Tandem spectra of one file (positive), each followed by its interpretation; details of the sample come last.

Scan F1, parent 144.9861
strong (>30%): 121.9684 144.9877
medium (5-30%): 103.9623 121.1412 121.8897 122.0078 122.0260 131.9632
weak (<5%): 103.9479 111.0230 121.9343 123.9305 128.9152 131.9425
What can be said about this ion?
Reads as inorganic or metal-containing ion. A better scan would help confirm this. RT = 5.6 min

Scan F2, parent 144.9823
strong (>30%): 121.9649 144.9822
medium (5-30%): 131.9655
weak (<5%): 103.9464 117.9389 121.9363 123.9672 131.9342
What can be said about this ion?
Composition C5H2N2NaS+; not identified further. A better scan would help confirm this. RT = 5.8 min

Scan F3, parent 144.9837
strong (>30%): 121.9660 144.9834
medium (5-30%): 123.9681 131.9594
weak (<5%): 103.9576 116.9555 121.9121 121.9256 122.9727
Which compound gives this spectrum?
Best ion formula, uncertain: C5H2N2NaS+. A better scan would help confirm this. Much of the strong signal is not assigned to this ion. RT = 7.3 min

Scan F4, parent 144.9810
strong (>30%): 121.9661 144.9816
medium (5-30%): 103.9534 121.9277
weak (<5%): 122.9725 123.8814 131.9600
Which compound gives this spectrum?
Reads as inorganic or metal-containing ion. RT = 6.8 min

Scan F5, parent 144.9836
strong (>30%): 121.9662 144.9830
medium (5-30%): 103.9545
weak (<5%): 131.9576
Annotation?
Composition C5H2N2NaS+; not identified further. A better scan would help confirm this. RT = 6.6 min

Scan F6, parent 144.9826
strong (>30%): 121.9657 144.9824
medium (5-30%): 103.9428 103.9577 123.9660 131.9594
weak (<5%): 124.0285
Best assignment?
Best ion formula, uncertain: C5H2N2NaS+. A better scan would help confirm this. Much of the strong signal is not assigned to this ion. RT = 8.1 min

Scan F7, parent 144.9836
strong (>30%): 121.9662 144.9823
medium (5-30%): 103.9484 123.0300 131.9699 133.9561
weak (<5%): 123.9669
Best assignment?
Best ion formula, uncertain: C5H2N2NaS+. RT = 5.6 min

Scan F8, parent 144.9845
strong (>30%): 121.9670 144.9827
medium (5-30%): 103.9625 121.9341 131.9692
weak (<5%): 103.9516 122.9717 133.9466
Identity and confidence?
Reads as inorganic or metal-containing ion. RT = 5.8 min

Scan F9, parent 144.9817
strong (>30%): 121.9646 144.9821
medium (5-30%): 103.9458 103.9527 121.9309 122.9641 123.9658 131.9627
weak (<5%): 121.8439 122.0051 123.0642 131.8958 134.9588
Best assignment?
Reads as inorganic or metal-containing ion. RT = 7.4 min

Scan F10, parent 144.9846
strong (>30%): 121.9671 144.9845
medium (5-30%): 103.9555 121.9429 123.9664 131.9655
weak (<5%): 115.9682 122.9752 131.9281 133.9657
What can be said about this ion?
Best ion formula, uncertain: C5H2N2NaS+. Much of the strong signal is not assigned to this ion. RT = 8.1 min

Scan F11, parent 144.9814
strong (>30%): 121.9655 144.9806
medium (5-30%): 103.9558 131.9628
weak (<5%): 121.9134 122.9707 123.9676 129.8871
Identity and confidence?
Reads as inorganic or metal-containing ion. RT = 7.9 min

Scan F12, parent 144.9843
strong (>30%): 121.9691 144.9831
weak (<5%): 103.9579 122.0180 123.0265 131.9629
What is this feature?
Best ion formula, uncertain: C5H2N2NaS+. RT = 5.6 min

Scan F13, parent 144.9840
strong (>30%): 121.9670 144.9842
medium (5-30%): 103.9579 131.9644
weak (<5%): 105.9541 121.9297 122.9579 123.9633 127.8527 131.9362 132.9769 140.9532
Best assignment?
Best ion formula, uncertain: C5H2N2NaS+. Much of the strong signal is not assigned to this ion. RT = 7.6 min

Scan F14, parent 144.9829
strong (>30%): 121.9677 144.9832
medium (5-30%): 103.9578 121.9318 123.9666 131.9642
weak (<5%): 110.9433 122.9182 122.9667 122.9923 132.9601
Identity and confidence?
Best ion formula, uncertain: C5H2N2NaS+. A better scan would help confirm this. RT = 7.6 min

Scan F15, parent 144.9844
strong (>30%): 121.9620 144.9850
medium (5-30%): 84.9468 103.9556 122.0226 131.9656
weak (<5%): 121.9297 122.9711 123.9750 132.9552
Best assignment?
Reads as inorganic or metal-containing ion. RT = 5.7 min

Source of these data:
Instrument: maXis
Run type: blank
Method: reverse phase C18, positive ESI, maXis II
Study: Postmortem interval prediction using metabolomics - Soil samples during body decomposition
